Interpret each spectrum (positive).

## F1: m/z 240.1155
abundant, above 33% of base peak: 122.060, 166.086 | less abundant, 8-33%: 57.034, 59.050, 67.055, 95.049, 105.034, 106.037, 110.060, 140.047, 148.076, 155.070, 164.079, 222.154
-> Low-mass fragments fit 67.055 C5H7+, 59.050 C3H7O+, 57.034 C3H5O+. RT 3.7 min.

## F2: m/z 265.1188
abundant, above 33% of base peak: 93.070 [C7H9+], 95.050 [C6H7O+], 99.045 [C5H7O2+], 105.070 [C8H9+], 109.065 [C7H9O+], 111.044 [C6H7O2+], 119.086 [C9H11+], 145.101 [C11H13+], 147.080 [C10H11O+], 159.117 [C12H15+], 187.112, 193.086 [C11H13O3+ (loss of C2H4N2O)], 205.122, 247.133
-> Ion formula C13H17N2O4+; adduct and structure open. RT 3.7 min.

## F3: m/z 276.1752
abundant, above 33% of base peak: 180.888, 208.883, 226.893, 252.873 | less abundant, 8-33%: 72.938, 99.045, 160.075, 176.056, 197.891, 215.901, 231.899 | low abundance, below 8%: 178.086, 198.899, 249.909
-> Best ion formula, uncertain: C20H22N+. Some main peaks are unassigned, so the spectrum may be mixed. RT 3.7 min.

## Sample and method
Source given for the study: chemicals
Instrument: Q Exactive Plus
Setting: Metal surface
Material: hydroxybupropion
Time: 2880 min
Dose: 0.00001 uM
Dataset: Swabbing Project Massive Documents data
